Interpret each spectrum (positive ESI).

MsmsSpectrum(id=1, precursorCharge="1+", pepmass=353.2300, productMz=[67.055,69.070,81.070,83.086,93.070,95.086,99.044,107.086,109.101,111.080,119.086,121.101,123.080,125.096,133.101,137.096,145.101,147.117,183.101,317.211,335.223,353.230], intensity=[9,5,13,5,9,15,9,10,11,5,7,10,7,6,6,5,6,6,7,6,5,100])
Fragments with one fitting formula: 145.101 C11H13+, 119.086 C9H11+, 109.101 C8H13+, 107.086 C8H11+, 95.086 C7H11+, 93.070 C7H9+, 81.070 C6H9+, 67.055 C5H7+. Formula: undetermined. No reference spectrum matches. It comes off at 4.0 min.

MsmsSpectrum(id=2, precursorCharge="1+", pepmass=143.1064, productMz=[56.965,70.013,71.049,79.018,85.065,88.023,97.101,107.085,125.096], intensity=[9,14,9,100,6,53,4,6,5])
Fragment formulas: 107.085 C8H11+, 85.065 C5H9O+, 71.049 C4H7O+. C8H15O2+; most likely C8H14O2 as [M+H]+. No structure assigned. Some main peaks are unassigned, so the spectrum may be mixed. It comes off at 4.0 min.

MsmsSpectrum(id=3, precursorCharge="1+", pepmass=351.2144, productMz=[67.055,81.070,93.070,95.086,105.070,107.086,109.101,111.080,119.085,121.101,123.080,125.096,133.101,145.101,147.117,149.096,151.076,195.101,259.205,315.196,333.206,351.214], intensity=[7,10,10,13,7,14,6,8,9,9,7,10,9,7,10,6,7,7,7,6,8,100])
Neutral losses: H2O to 333.206. Tentative composition C20H31O5+. This scan alone may not settle the call. It comes off at 4.0 min.
Structure candidates for C20H30O5 [M+H]+, most likely first: 22% Chalcolactone, CC1CC(C)C(O)C(C)C(=O)CC(=O)OC(C)C(C)C=CC=CC1=O; 4% Kromycin, CCC1OC(=O)C(C)C(=O)C(C)=CC(C)CC(C)C(=O)C=CC1(C)O; 74% none of these

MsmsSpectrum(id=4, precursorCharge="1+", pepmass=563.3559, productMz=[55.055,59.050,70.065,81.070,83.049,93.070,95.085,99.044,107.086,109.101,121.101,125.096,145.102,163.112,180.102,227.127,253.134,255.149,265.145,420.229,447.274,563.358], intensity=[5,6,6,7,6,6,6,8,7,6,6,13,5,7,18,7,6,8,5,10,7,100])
Fragments with one fitting formula: 109.101 C8H13+, 107.086 C8H11+, 95.085 C7H11+, 93.070 C7H9+, 83.049 C5H7O+, 81.070 C6H9+, 70.065 C4H8N+, 59.050 C3H7O+. Formula: undetermined. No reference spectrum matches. It comes off at 4.0 min.

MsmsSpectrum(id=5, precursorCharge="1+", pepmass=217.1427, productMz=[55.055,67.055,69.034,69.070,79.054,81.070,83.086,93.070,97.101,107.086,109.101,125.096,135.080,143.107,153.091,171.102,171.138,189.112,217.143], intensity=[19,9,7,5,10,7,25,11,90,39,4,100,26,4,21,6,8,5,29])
[M+H]+ of C11H20O4; best candidate, uncertain: azelaic acid monoethyl ester, CCOC(=O)CCCCCCCC(=O)O. It comes off at 4.0 min.
Structure candidates for C11H20O4 [M+H]+, most likely first: 55% azelaic acid monoethyl ester, CCOC(=O)CCCCCCCC(=O)O; 3% Undecanedioic acid, O=C(O)CCCCCCCCCC(=O)O; 42% none of these

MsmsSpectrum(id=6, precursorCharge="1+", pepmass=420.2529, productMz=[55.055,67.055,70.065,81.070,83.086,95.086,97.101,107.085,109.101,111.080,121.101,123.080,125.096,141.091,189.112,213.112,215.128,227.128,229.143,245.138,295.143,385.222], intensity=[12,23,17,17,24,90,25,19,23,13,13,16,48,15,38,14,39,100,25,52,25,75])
Fragments with one fitting formula: 109.101 C8H13+, 107.085 C8H11+, 97.101 C7H13+, 95.086 C7H11+, 83.086 C6H11+, 81.070 C6H9+, 70.065 C4H8N+, 67.055 C5H7+. Formula: undetermined. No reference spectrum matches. It comes off at 3.9 min.

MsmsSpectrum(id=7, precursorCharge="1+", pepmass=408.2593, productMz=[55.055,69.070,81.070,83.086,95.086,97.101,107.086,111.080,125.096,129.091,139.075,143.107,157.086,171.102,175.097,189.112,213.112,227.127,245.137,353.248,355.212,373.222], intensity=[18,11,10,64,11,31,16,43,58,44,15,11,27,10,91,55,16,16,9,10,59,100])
Neutral losses: H2O + NH3 to 373.222. Fragments: 373.222 C19H33O7+, 175.097 C8H15O4+, 83.086 C6H11+. Tentative composition C19H38NO8+. It comes off at 3.9 min.

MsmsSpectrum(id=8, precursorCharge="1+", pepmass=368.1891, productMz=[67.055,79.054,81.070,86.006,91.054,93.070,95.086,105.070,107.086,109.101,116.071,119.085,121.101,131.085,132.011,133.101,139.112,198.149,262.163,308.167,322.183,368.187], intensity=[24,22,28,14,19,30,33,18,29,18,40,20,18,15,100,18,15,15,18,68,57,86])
Neutral losses: CH2O2 to 322.183, C2H4O2 to 308.167. C19H30NO4S+; most likely C19H29NO4S as [M+H]+. No structure assigned. It comes off at 4.0 min.

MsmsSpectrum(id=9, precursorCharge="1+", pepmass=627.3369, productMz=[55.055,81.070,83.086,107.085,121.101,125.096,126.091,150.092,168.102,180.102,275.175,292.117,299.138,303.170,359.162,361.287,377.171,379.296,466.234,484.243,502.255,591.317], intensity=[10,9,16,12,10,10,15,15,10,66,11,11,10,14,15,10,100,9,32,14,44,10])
Neutral losses: 2 H2O to 591.317. Main product ions: 502.255 C26H36N3O7+, 466.234 C26H32N3O5+, 377.171 C19H25N2O6+, 180.102 C10H14NO2+, 150.092 C9H12NO+, 83.086 C6H11+. C33H47N4O8+; most likely C33H46N4O8 as [M+H]+. No structure assigned. Class: Tetrapyrroles and derivatives. It comes off at 4.0 min.

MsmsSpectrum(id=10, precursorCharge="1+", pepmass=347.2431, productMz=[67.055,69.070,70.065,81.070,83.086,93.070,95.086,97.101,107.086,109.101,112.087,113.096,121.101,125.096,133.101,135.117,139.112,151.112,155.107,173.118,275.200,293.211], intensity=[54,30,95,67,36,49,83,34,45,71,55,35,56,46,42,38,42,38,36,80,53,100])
Neutral losses: 3 H2O to 293.211. Fragments with one fitting formula: 173.118 C9H17O3+, 109.101 C8H13+, 107.086 C8H11+, 95.086 C7H11+, 93.070 C7H9+, 81.070 C6H9+, 70.065 C4H8N+, 67.055 C5H7+. Formula: undetermined. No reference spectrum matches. It comes off at 3.9 min.

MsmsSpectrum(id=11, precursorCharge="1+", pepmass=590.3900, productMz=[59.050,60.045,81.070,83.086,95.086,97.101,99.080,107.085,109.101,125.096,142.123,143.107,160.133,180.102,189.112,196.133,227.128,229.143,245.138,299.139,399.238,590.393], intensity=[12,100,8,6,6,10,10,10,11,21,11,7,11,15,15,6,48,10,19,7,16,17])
Tentative composition C30H56NO10+. This ion alone may not settle the call. It comes off at 4.0 min.

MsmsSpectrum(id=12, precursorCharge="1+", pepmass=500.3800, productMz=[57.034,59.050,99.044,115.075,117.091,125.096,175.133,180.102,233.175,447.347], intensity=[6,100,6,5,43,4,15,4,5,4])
[M+NH4]+ of C24H50O9; best candidate, uncertain: PPG (8), CC(O)COC(C)COC(C)COC(C)COC(C)COC(C)COC(C)COC(C)CO. Class: Organooxygen compounds. It comes off at 3.9 min.
Structure candidates for C24H50O9 [M+NH4]+, most likely first: 69% PPG (8), CC(O)COC(C)COC(C)COC(C)COC(C)COC(C)COC(C)COC(C)CO; 6% CC(O)COC(C)COC(C)COC(C)COCC(C)OCC(C)OCC(C)OCC(C)O; 25% none of these

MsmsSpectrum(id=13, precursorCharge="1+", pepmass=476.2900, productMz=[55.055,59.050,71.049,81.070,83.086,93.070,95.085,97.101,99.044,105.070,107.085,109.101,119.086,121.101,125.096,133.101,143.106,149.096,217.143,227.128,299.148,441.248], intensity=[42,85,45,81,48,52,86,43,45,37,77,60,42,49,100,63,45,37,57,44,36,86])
Fragments with one fitting formula: 109.101 C8H13+, 107.085 C8H11+, 95.085 C7H11+, 93.070 C7H9+, 83.086 C6H11+, 81.070 C6H9+, 71.049 C4H7O+, 59.050 C3H7O+. Formula: undetermined. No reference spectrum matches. It comes off at 4.0 min.

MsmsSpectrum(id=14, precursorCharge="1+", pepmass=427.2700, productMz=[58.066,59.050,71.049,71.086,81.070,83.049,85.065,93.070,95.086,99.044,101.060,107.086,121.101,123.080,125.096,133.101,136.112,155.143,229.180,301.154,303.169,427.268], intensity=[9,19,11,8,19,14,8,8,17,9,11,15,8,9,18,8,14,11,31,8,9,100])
Tentative composition C23H39O7+. It comes off at 4.0 min.

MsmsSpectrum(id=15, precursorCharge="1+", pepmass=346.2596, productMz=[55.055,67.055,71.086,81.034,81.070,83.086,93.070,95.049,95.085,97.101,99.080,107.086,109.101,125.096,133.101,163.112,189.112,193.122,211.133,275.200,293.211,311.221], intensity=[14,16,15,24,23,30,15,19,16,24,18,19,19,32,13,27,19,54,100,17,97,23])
Fragments: 293.211 C18H29O3+, 163.112 C11H15O+, 97.101 C7H13+, 83.086 C6H11+. C18H36NO5+; most likely C18H32O5 as [M+NH4]+. No structure assigned. It comes off at 4.0 min.

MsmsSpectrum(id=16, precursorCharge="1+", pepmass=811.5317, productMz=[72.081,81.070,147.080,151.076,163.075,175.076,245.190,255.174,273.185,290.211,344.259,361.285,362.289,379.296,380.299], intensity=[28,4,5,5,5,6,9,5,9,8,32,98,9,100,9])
[2M+Na]+ of C23H38O5; a weak lead is Norcholic acid, CC(CC(=O)O)C1CCC2C3C(O)CC4CC(O)CCC4(C)C3CC(O)C12C or something close to it. This ion alone may not settle the call. It comes off at 4.0 min.

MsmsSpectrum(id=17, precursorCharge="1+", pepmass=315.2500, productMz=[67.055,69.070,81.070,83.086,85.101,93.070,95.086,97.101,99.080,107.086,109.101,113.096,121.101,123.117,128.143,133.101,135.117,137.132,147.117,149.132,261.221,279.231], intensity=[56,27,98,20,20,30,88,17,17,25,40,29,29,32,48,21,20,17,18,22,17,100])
C18H35O4+; most likely C18H34O4 as [M+H]+. No structure assigned. Class: Fatty Acyls. It comes off at 4.0 min.

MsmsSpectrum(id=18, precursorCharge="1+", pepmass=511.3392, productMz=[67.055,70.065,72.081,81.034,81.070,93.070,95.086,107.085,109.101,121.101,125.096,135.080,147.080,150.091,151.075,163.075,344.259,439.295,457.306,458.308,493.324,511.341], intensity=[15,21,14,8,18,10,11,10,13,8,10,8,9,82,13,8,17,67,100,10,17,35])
Neutral losses: 3 H2O to 457.306. Tentative composition C27H47N2O7+. It comes off at 3.9 min.

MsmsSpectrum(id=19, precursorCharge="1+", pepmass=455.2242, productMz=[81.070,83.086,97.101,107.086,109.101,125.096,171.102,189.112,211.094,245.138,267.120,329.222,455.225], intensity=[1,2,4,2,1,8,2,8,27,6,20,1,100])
Fragments: 267.120 C12H20NaO5+, 245.138 C12H21O5+, 211.094 C9H16NaO4+, 189.112 C9H17O4+. Tentative composition C21H36NaO9+. It comes off at 3.9 min.

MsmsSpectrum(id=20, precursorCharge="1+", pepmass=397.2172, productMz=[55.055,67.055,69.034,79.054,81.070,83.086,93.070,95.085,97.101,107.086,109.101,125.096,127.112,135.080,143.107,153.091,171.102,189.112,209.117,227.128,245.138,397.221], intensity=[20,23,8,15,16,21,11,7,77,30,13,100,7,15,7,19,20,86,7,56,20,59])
Fragments with one fitting formula: 109.101 C8H13+, 107.086 C8H11+, 97.101 C7H13+, 83.086 C6H11+, 81.070 C6H9+, 79.054 C6H7+, 67.055 C5H7+, 55.055 C4H7+. Formula: undetermined. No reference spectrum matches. It comes off at 4.0 min.

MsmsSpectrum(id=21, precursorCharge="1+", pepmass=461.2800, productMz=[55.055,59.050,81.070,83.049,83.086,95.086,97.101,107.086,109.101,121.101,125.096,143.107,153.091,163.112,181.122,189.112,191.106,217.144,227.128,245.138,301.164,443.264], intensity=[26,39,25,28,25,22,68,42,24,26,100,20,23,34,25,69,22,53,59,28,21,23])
Fragments with one fitting formula: 109.101 C8H13+, 107.086 C8H11+, 97.101 C7H13+, 95.086 C7H11+, 83.086 C6H11+, 81.070 C6H9+, 59.050 C3H7O+, 55.055 C4H7+. Formula: undetermined. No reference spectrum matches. It comes off at 3.9 min.

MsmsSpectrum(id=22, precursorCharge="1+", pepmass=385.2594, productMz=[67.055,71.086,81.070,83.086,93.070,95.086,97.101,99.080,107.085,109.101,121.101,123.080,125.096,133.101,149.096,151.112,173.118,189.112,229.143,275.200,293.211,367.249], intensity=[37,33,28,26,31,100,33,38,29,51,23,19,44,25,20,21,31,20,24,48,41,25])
Neutral losses: H2O to 367.249. Fragment formulas: 293.211 C18H29O3+, 275.200 C18H27O2+, 109.101 C8H13+, 99.080 C6H11O+, 95.086 C7H11+, 67.055 C5H7+. Tentative composition C21H37O6+. It comes off at 3.9 min.

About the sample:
Sample origin: Homo sapiens
Instrument: Q Exactive
This injection: material: feces; extract: ethanol-water (9:1); method: C18 positive ESI, Q Exactive; clinical group: healthy
Study: Amerindians UrbanizationGradient
MassIVE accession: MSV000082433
